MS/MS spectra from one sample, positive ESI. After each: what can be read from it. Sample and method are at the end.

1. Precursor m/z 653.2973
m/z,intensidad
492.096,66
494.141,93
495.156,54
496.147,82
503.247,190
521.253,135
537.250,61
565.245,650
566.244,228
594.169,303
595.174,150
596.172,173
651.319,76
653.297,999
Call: Best ion formula, uncertain: C37H41N4O7+. Another ion of the same compound would help confirm this. Eluted at 10.3 min.

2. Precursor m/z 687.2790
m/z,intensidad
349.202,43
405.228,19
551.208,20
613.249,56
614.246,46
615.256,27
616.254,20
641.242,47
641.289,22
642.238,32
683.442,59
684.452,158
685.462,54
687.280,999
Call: Best ion formula, uncertain: C38H40N4NaO7+. Another ion of the same compound would help confirm this. Eluted at 10.3 min.

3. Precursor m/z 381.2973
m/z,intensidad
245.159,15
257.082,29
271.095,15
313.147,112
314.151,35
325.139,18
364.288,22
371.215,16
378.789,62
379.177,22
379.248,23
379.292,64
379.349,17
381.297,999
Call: Ion formula C21H42NaO4+; adduct and structure open. Another ion of the same compound would help confirm this. Eluted at 10.3 min.

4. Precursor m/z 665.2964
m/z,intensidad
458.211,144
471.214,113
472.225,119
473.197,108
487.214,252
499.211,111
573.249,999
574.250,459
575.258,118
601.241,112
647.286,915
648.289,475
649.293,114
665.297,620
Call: Best ion formula, uncertain: C38H41N4O7+. Eluted at 10.3 min.
Assigned peaks: m/z 458.211 C32H28NO2+ | m/z 471.214 C30H31O5+ | m/z 472.225 C33H30NO2+ | m/z 473.197 C30H25N4O2+ | m/z 487.214 C36H27N2+ | m/z 573.249 C35H33N4O4+ (loss of C3H8O3) | m/z 575.258 C32H37N3O7+• | m/z 601.241 C36H33N4O5+ (loss of C2H8O2) | m/z 647.286 C38H39N4O6+ (loss of H2O) | m/z 665.297 C38H41N4O7+ precursor

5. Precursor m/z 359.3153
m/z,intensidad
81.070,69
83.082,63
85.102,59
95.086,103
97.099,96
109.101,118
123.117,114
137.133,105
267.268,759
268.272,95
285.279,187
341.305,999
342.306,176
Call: Ion formula C21H43O4+; adduct and structure open. This scan alone may not settle the call. Eluted at 10.3 min.
Assigned peaks: m/z 81.070 C6H9+ | m/z 95.086 C7H11+ | m/z 109.101 C8H13+ | m/z 123.117 C9H15+ | m/z 267.268 C18H35O+ (loss of C3H8O3) | m/z 341.305 C21H41O3+ (loss of H2O)

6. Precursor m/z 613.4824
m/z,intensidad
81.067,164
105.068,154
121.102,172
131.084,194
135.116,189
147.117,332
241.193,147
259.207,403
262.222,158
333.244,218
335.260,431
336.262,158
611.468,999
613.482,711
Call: Ion formula C39H65O5+; adduct and structure open. Eluted at 10.3 min.

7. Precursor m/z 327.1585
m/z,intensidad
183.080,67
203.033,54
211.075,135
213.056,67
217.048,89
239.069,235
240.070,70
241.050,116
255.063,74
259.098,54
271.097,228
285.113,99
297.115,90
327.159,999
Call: Ion formula C20H23O4+; adduct and structure open. This scan alone may not settle the call. Eluted at 10.3 min.

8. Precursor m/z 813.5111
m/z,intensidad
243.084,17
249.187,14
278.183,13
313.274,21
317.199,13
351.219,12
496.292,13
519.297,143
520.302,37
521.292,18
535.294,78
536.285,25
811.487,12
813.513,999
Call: Best ion formula, uncertain: C45H74NaO11+. This scan alone may not settle the call. Eluted at 10.3 min.

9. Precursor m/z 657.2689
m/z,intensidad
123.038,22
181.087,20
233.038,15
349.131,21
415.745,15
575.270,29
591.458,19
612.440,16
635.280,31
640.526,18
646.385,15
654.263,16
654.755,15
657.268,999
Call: Ion formula C37H38N4NaO6+; adduct and structure open. Another ion of the same compound would help confirm this. Eluted at 10.3 min.

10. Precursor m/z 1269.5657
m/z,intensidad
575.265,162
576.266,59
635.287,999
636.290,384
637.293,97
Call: Ion formula C74H77N8O12+; adduct and structure open. Another ion of the same compound would help confirm this. Some main peaks are unassigned, so the spectrum may be mixed. Eluted at 10.4 min.

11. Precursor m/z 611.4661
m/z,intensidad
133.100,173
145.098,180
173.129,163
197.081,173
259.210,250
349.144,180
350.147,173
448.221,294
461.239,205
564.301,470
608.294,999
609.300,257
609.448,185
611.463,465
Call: Ion formula C39H63O5+; adduct and structure open. This scan alone may not settle the call. Some main peaks are unassigned, so the spectrum may be mixed. Eluted at 10.4 min.

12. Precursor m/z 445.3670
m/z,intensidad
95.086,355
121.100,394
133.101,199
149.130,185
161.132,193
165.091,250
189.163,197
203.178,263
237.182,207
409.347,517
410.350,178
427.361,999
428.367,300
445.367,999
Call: Ion formula C29H49O3+; adduct and structure open. Eluted at 10.4 min.

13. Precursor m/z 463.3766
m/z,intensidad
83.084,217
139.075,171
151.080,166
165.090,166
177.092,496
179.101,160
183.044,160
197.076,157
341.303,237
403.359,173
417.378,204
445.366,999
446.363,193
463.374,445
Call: Best ion formula, uncertain: C29H51O4+. Eluted at 10.4 min.

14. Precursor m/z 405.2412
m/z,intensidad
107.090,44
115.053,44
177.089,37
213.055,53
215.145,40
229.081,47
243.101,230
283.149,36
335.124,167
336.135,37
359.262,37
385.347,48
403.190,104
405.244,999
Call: By mass alone: 115.053 C9H7+. No confident formula. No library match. Eluted at 10.4 min.

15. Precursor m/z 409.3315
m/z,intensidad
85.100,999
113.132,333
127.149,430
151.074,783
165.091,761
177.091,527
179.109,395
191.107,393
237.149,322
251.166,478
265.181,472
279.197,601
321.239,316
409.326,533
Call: Tentative formulas, best first: C25H45O4+ (49% of fragment height). The first would be C25H44O4 as [M+H]+. If C25H45O4+: peaks explained: 191.107 C12H15O2+, 177.091 C11H13O2+, 165.091 C10H13O2+, 151.074 C9H11O2+, 113.132 C8H17+, 85.100 C6H13+. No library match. Eluted at 10.4 min.

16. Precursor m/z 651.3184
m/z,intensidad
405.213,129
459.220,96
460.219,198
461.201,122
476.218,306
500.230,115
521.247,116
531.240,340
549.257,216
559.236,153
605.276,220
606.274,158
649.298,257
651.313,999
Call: Best ion formula, uncertain: C38H43N4O6+. This scan alone may not settle the call. Eluted at 10.5 min.
Assigned peaks: m/z 459.220 C32H29NO2+• | m/z 460.219 C36H28+• | m/z 605.276 C36H37N4O5+ (loss of C2H6O) | m/z 651.313 C38H43N4O6+ precursor

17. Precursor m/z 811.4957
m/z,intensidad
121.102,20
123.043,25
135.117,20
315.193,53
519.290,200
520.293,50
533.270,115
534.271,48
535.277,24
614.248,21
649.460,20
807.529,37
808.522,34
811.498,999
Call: Best ion formula, uncertain: C45H72NaO11+. This scan alone may not settle the call. Eluted at 10.5 min.
Assigned peaks: m/z 135.117 C10H15+ | m/z 519.290 C27H44NaO8+ | m/z 811.498 C45H72NaO11+ precursor

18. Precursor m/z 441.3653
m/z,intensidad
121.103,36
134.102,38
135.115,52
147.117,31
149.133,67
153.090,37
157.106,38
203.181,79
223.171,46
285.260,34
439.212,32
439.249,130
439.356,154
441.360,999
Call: No confident formula. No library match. Eluted at 10.5 min.

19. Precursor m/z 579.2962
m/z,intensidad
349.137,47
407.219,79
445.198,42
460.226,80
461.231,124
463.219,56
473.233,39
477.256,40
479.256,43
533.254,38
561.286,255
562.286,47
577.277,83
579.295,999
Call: Best ion formula, uncertain: C35H39N4O4+. Likely class: Tetrapyrroles and derivatives. Eluted at 10.6 min.
Possible structures for C35H38N4O4 [M+H]+ (probability): 14% C=CC1=C(C)c2cc3c(C)c(CCC(O)O)c(cc4nc(cc5[nH]c(cc1n2)c(C)c5C=C)C(C)=C4CCC(=O)O)n3C | 86% not listed
Assigned peaks: m/z 407.219 C26H31O4+ | m/z 445.198 C26H27N3O4+• | m/z 460.226 C32H30NO2+ | m/z 461.231 C30H29N4O+ | m/z 473.233 C31H29N4O+ | m/z 479.256 C33H35O3+ | m/z 533.254 C33H33N4O3+ (loss of C2H6O) | m/z 561.286 C35H37N4O3+ (loss of H2O) | m/z 579.295 C35H39N4O4+ precursor

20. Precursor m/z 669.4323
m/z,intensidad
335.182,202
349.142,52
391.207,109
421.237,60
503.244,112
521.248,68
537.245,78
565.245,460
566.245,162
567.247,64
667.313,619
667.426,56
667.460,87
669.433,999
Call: Best ion formula, uncertain: C40H61O8+. This scan alone may not settle the call. Eluted at 10.6 min.

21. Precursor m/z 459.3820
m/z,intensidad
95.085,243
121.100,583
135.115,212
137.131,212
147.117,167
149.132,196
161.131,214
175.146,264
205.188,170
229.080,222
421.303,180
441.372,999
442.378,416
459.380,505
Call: Ion formula C30H51O3+; adduct and structure open. Eluted at 10.6 min.

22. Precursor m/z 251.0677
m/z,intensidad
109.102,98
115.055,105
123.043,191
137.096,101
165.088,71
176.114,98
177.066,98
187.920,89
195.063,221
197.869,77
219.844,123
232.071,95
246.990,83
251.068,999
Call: Losses from the precursor: C2H2O3 to 177.066. By mass alone: 137.096 C9H13O+. No confident formula. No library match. Eluted at 10.6 min.

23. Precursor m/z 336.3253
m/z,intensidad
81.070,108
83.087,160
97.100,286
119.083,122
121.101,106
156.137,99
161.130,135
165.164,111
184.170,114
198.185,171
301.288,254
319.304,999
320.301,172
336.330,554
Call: Losses from the precursor: H2O + NH3 to 301.288. By mass alone: 165.164 C12H21+, 121.101 C9H13+, 81.070 C6H9+. No confident formula. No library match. Eluted at 10.6 min.

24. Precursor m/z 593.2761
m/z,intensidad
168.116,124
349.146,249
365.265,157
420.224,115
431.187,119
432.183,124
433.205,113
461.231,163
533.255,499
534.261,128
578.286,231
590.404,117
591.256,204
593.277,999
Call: Losses from the precursor: C2H4O2 to 533.255, C5H8O4 to 461.231. No confident formula. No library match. Eluted at 10.6 min.

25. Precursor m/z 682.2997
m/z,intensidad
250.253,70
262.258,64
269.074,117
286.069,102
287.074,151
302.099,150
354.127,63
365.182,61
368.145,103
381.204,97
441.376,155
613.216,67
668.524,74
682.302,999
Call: C40H44NO9+; most likely C40H43NO9 as [M+H]+. No structure assigned. Likely class: Quinolines and derivatives. This scan alone may not settle the call. Eluted at 10.7 min.
Possible structures for C40H43NO9 [M+H]+ (probability): 39% C=CC(C)(C)c1cc2c(O)c3c(c(C(C)(C)C=C)c2oc1=O)OC(C)(C)CC3c1c(OC)cc(O)c2c(=O)c3ccc(OC)c(OC)c3[nH]c12 | 61% not listed
Assigned peaks: m/z 250.253 C17H32N+ | m/z 286.069 C15H12NO5+ | m/z 287.074 C12H15O8+ | m/z 302.099 C13H18O8+• | m/z 354.127 C27H16N+ | m/z 365.182 C19H27NO6+• | m/z 368.145 C18H24O8+• | m/z 381.204 C24H29O4+ | m/z 682.302 C40H44NO9+ precursor

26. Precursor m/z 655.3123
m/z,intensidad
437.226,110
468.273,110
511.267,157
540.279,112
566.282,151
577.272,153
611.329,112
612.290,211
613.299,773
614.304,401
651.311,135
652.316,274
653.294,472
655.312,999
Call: Losses from the precursor: C2H2O to 613.299. No confident formula. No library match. Eluted at 10.7 min.

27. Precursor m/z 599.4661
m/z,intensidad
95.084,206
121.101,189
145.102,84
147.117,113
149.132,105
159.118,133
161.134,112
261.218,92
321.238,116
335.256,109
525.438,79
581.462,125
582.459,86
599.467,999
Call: Best ion formula, uncertain: C38H63O5+. Eluted at 10.7 min.

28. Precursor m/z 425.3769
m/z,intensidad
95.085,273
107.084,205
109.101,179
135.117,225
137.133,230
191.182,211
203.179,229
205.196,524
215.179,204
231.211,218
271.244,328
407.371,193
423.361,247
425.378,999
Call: Ion formula C30H49O+; adduct and structure open. Eluted at 10.7 min.

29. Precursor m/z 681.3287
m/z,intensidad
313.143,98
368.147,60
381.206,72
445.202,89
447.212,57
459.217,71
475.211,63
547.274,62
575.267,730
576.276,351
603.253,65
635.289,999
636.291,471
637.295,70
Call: Best ion formula, uncertain: C39H45N4O7+. Eluted at 10.7 min.

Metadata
Sample origin: Citrus sinensis
MS platform: maXis 4G
Preparation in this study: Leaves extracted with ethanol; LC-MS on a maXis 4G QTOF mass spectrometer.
Material: leaf
Extract: ethanol
Method: maXis 4G LC-MS
Data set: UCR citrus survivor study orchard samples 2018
